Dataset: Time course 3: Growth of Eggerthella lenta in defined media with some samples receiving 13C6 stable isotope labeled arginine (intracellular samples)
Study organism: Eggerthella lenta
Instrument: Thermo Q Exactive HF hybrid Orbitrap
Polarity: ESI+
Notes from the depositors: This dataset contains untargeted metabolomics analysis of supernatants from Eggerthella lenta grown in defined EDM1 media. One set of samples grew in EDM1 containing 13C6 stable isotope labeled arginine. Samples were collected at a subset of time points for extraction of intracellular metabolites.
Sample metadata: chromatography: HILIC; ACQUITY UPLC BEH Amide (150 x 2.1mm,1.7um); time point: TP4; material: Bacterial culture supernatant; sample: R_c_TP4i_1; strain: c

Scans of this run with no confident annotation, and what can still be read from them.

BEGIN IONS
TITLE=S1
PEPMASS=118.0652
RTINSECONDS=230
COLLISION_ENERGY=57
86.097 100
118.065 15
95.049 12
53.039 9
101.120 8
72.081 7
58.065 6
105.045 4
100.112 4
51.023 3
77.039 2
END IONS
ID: The ion is C8H8N+. Some main peaks are unassigned, so the spectrum may be mixed. The spectrum may be mixed.

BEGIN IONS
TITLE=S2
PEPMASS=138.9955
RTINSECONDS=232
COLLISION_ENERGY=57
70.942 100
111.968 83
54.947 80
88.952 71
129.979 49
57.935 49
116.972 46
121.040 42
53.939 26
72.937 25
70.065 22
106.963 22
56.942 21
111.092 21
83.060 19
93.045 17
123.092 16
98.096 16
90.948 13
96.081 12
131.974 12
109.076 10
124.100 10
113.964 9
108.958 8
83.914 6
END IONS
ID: Likely inorganic or metal-containing ion.

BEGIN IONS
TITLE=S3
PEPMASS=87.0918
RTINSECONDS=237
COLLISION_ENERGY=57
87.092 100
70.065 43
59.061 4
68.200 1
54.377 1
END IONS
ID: [M+H]+ of C4H10N2; best candidate, uncertain: Piperazine, C1CNCCN1.
Structure candidates for C4H10N2 [M+H]+, most likely first: 69% Piperazine, C1CNCCN1; 4% pyrrolidin-3-amine, NC1CCNC1; 27% none of these
Peak assignments: 59.061 C2H7N2+ (loss of C2H4); 70.065 C4H8N+ (loss of NH3); 87.092 C4H11N2+ (precursor)

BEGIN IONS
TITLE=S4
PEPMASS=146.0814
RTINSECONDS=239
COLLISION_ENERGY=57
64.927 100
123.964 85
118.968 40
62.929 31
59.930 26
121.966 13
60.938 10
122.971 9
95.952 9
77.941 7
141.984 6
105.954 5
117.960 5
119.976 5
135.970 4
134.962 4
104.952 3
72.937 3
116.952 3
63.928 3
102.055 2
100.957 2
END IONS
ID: Likely inorganic or metal-containing ion. The spectrum may be mixed.

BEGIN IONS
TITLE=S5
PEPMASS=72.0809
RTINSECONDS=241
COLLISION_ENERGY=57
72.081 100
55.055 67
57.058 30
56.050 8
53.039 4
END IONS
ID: C4H10N+; most likely C4H9N as [M+H]+. No structure assigned.
Structure candidates, most likely first: 24% Pyrrolidine, C1CCNC1 as [M+H]+; 5% 1-amino-2-methylpropan-2-ol, CC(C)(O)CN as [M+H-H2O]+; 71% none of these
Peak assignments: 55.055 C4H7+ (loss of NH3); 56.050 C3H6N+ (loss of CH4); 72.081 C4H10N+ (precursor)

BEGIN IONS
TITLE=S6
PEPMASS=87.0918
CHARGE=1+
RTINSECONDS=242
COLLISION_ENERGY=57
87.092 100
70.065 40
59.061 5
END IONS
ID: C4H11N2+; most likely C4H10N2 as [M+H]+. No structure assigned. A better scan would help confirm this.
Structure candidates for C4H10N2 [M+H]+, most likely first: 28% Piperazine, C1CNCCN1; 4% pyrrolidin-3-amine, NC1CCNC1; 68% none of these
Peak assignments: 59.061 C2H7N2+ (loss of C2H4); 70.065 C4H8N+ (loss of NH3); 87.092 C4H11N2+ (precursor)

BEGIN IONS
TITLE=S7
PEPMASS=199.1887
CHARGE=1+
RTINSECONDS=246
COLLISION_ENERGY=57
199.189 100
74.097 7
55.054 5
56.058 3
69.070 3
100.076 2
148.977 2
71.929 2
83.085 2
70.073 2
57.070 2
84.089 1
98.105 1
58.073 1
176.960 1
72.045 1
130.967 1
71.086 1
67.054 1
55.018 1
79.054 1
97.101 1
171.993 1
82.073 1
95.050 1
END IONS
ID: By mass alone: 74.097 C4H12N+.

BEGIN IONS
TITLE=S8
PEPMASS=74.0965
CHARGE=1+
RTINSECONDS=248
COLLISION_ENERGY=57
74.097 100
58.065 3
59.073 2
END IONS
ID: The ion is C4H12N+. Likely class: Organonitrogen compounds.
Structure candidates, most likely first: 30% Tetramethylammonium, C[N+](C)(C)C as [M]+; 9% N,N-Dimethylethylamine, CCN(C)C as [M+H]+; 61% none of these
Peak assignments: 58.065 C3H8N+ (loss of CH4); 74.097 C4H12N+ (precursor)

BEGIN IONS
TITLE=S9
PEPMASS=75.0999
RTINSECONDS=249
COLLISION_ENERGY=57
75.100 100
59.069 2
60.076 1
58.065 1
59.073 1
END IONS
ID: The ion is C4H12N+. What was isolated is the M+1 isotope of that ion.

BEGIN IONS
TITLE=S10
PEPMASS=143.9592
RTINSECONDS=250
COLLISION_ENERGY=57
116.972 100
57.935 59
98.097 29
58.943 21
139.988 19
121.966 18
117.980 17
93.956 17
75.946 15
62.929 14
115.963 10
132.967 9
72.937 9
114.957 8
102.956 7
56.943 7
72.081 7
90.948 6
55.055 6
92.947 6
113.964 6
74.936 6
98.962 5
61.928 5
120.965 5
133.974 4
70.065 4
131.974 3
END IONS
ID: Likely inorganic or metal-containing ion.

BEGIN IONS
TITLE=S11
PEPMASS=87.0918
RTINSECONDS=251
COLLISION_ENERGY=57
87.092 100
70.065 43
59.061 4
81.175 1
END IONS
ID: [M+H]+ of C4H10N2; best candidate, uncertain: Piperazine, C1CNCCN1.
Structure candidates for C4H10N2 [M+H]+, most likely first: 69% Piperazine, C1CNCCN1; 4% pyrrolidin-3-amine, NC1CCNC1; 27% none of these
Peak assignments: 59.061 C2H7N2+ (loss of C2H4); 70.065 C4H8N+ (loss of NH3); 87.092 C4H11N2+ (precursor)

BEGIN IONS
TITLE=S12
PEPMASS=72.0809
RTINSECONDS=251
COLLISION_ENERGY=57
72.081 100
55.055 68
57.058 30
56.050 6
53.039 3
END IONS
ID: C4H10N+; most likely C4H9N as [M+H]+. No structure assigned.
Structure candidates, most likely first: 24% Pyrrolidine, C1CCNC1 as [M+H]+; 5% 1-amino-2-methylpropan-2-ol, CC(C)(O)CN as [M+H-H2O]+; 71% none of these
Peak assignments: 55.055 C4H7+ (loss of NH3); 56.050 C3H6N+ (loss of CH4); 72.081 C4H10N+ (precursor)

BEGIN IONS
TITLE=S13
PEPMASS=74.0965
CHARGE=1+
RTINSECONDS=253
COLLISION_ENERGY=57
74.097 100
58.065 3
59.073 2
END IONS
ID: The ion is C4H12N+. Likely class: Organonitrogen compounds.
Structure candidates, most likely first: 30% Tetramethylammonium, C[N+](C)(C)C as [M]+; 9% N,N-Dimethylethylamine, CCN(C)C as [M+H]+; 61% none of these
Peak assignments: 58.065 C3H8N+ (loss of CH4); 74.097 C4H12N+ (precursor)

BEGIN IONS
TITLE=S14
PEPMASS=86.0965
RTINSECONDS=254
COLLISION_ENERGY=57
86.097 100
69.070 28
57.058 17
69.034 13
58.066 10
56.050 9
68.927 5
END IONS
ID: C5H12N+; most likely C5H11N as [M+H]+. No structure assigned.
Structure candidates for C5H11N [M+H]+, most likely first: 7% pentan-2-imine, CCCC(C)=N; 7% Piperidine, C1CCNCC1; 86% none of these
Peak assignments: 56.050 C3H6N+ (loss of C2H6); 58.066 C3H8N+ (loss of C2H4); 69.070 C5H9+ (loss of NH3); 86.097 C5H12N+ (precursor)

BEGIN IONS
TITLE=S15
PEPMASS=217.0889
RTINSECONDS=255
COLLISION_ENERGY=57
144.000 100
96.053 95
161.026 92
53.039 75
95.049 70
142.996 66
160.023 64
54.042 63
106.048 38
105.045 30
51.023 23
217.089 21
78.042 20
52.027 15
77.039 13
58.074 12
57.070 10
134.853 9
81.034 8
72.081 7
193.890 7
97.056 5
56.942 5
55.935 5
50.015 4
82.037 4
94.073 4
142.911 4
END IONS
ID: Reads as magnesium adduct ion (MgC4H16N3O4Na+).

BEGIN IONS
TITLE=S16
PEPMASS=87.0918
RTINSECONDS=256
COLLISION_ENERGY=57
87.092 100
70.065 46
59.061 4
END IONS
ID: [M+H]+ of C4H10N2; best candidate, uncertain: Piperazine, C1CNCCN1.
Structure candidates for C4H10N2 [M+H]+, most likely first: 69% Piperazine, C1CNCCN1; 4% pyrrolidin-3-amine, NC1CCNC1; 27% none of these
Peak assignments: 59.061 C2H7N2+ (loss of C2H4); 70.065 C4H8N+ (loss of NH3); 87.092 C4H11N2+ (precursor)

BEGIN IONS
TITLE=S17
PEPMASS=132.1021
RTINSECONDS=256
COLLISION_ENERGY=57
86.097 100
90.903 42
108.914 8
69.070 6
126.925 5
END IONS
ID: [M+H]+ of C6H13NO2; a weak lead is Leucine, CC(C)CC(N)C(=O)O or something close to it.
Structure candidates for C6H13NO2 [M+H]+, most likely first: 55% Leucine, CC(C)CC(N)C(=O)O; 10% Isoleucine, CCC(C)C(N)C(=O)O; 35% none of these
Peak assignments: 69.070 C5H9+ (loss of CH5NO2); 86.097 C5H12N+ (loss of CH2O2)

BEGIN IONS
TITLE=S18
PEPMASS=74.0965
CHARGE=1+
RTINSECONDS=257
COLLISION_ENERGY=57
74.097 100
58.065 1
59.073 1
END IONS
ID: The ion is C4H12N+.
Structure candidates, most likely first: 30% Tetramethylammonium, C[N+](C)(C)C as [M]+; 9% N,N-Dimethylethylamine, CCN(C)C as [M+H]+; 61% none of these
Peak assignments: 58.065 C3H8N+ (loss of CH4); 74.097 C4H12N+ (precursor)

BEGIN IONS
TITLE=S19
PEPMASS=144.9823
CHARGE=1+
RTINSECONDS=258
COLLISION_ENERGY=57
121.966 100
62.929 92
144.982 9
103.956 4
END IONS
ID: Likely inorganic or metal-containing ion.
